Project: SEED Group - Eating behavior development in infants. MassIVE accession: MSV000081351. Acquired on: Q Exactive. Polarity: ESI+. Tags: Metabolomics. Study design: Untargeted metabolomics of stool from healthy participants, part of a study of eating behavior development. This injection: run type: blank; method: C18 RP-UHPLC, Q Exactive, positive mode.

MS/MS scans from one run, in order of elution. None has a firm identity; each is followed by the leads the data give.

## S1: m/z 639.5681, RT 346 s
(84.081 100)[C5H10N+] (129.102 63)[C6H13N2O+] (130.086 20)[C6H12NO2+] (147.113 7)[C6H15N2O2+] (292.256 3) (333.804 3) (338.208 3) (379.332 3) (397.340 5) (639.564 22)[precursor]
Assignment: Ion C38H75N2O5+, likely [M+H]+ of C38H74N2O5; structure open.
Ranked candidates for C38H74N2O5 [M+H]+: CCCCCCCCCCCCCCCC(=O)OC(CCCCCCCCCCCCC)CC(=O)NC(CCCCN)C(=O)O (in silico) (6%); NCCCCC(NC(=O)CCCCCCCCCCCCCCCCCCCCCCCCCCCCCCC(=O)O)C(=O)O (in silico) (4%); something else (90%)

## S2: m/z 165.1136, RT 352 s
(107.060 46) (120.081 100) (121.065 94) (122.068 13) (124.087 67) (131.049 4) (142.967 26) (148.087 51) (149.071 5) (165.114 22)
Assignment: The ion is C8H13N4+.

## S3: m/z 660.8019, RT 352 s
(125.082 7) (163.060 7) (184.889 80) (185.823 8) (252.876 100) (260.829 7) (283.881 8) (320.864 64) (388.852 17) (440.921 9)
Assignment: Likely inorganic or metal-containing ion.

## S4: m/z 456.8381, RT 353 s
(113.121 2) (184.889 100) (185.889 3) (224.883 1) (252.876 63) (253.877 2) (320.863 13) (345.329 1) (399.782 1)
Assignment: Likely inorganic or metal-containing ion.

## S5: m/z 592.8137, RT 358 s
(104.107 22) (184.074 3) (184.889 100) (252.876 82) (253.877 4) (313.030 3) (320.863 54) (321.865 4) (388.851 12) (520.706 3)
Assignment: Likely inorganic or metal-containing ion.

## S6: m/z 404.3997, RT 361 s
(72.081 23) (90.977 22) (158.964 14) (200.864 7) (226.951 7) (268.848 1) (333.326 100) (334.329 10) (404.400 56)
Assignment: Ranked ion formulas (unconfirmed): C26H50N3+ (45% of fragment height). Under C26H50N3+: fragment formulas: 333.326 C22H41N2+, 72.081 C4H10N+. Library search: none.

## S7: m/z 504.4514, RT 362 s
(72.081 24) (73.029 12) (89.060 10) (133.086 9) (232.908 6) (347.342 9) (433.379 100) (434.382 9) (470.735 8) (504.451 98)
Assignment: Fragments with one fitting formula: 133.086 C6H13O3+, 89.060 C4H9O2+, 73.029 C3H5O2+, 72.081 C4H10N+. Ranked ion formulas (unconfirmed): C31H58N3O2+ (55% of fragment height). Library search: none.

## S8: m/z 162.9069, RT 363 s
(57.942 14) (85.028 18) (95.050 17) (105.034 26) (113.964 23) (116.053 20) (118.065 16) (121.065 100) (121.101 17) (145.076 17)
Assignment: No formula scored well. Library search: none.

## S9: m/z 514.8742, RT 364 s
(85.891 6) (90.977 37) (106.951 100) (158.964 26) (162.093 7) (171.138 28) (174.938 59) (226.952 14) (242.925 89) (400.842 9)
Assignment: Likely inorganic or metal-containing ion.

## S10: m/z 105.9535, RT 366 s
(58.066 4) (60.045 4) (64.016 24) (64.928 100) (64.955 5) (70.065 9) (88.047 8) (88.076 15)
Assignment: No formula scored well. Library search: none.

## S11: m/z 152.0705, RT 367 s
(87.004 8) (88.004 13) (88.023 7) (89.002 5) (90.063 5) (97.010 11) (100.024 5) (110.060 91)[C6H8NO+] (128.019 8) (152.071 100)[precursor]
Assignment: [M+H]+ of C8H9NO2, probably Acetaminophen, CC(=O)Nc1ccc(O)cc1. Class: Phenols.
Ranked candidates for C8H9NO2 [M+H]+: Acetaminophen, CC(=O)Nc1ccc(O)cc1 (84%); something else (16%)

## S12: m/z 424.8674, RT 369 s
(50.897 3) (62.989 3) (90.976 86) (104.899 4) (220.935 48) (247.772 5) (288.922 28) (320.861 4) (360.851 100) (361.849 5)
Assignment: Likely inorganic or metal-containing ion.

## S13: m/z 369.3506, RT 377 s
(84.960 60) (90.977 100) (95.086 52)[C7H11+] (124.087 46) (135.116 45)[C10H15+] (147.117 72)[C11H15+] (161.132 58)[C12H17+] (232.928 98) (250.939 52) (369.352 69)[precursor]
Assignment: Ion C27H45+, likely [M+H-2H2O]+ of C27H48O2; structure open.

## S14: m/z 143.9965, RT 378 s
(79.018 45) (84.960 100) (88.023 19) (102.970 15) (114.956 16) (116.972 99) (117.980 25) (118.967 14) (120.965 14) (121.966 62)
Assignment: Likely inorganic or metal-containing ion.

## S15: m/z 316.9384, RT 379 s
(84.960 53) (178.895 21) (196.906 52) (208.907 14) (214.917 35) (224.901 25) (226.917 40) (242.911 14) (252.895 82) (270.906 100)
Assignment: Likely inorganic or metal-containing ion.

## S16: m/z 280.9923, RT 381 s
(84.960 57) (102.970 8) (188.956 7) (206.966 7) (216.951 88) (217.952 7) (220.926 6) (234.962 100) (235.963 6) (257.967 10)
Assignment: Likely inorganic or metal-containing ion.

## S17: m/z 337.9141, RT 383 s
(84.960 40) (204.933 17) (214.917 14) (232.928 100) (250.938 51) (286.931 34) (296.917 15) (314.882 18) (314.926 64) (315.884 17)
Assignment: Likely inorganic or metal-containing ion.

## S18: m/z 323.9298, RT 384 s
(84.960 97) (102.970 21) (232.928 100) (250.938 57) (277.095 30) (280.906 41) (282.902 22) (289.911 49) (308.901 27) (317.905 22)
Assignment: No formula scored well. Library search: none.

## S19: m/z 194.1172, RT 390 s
(58.066 15)[C3H8N+] (84.960 8) (89.060 13) (98.060 8)[C5H8NO+] (111.968 8) (129.979 4) (135.044 56)[C8H7O2+] (142.978 5) (170.973 9) (194.117 100)[precursor]
Assignment: Ion C11H16NO2+, likely [M+H]+ of C11H15NO2; structure open.

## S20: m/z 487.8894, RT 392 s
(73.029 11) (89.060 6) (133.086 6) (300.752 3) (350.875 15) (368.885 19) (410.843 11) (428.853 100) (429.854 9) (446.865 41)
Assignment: Likely inorganic or metal-containing ion.

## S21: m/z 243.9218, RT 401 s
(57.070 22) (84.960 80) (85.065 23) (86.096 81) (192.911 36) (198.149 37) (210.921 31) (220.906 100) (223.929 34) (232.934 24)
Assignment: No formula scored well. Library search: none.

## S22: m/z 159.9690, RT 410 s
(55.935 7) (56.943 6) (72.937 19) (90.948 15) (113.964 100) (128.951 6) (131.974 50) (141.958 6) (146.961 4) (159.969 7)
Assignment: Likely inorganic or metal-containing ion.

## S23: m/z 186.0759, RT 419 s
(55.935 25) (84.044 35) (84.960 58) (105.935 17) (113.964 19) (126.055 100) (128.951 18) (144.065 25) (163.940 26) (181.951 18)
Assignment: The ion is C8H12NO4+. Some main peaks are unassigned, so the spectrum may be mixed.

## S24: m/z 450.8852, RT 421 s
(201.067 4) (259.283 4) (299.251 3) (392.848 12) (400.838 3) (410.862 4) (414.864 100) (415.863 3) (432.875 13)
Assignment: Neutral losses: H2O to 432.875, 2 H2O to 414.864. No formula scored well. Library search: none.

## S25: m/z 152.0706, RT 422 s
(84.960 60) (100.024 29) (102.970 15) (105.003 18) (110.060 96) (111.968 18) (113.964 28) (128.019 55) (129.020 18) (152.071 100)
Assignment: Ion C8H10NO2+, likely [M+H]+ of C8H9NO2; structure open. Some main peaks are unassigned, so the spectrum may be mixed.

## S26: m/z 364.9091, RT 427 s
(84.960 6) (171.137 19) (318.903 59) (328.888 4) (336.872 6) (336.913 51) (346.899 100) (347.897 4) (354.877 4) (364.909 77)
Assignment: Likely inorganic or metal-containing ion.

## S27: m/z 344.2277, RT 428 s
(84.960 6) (89.060 100)[C4H9O2+] (133.086 61)[C6H13O3+] (177.112 14)[C8H17O4+] (204.934 2) (232.928 22) (250.938 13) (315.884 7) (327.201 21)[C14H31O8+] (329.891 5)
Assignment: [M+NH4]+ of C14H30O8; best candidate, uncertain: heptaethylene glycol, OCCOCCOCCOCCOCCOCCOCCO. This ion alone may not settle the call.

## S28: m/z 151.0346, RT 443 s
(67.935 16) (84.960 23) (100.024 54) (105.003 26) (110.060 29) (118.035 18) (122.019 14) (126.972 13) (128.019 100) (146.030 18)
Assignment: No formula scored well. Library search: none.

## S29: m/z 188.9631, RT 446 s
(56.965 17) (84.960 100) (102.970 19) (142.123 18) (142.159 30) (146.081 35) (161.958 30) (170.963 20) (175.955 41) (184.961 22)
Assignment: No formula scored well. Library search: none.

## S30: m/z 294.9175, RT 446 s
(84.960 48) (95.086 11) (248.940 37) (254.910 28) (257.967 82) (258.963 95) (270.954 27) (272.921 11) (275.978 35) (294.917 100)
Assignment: Likely inorganic or metal-containing ion.
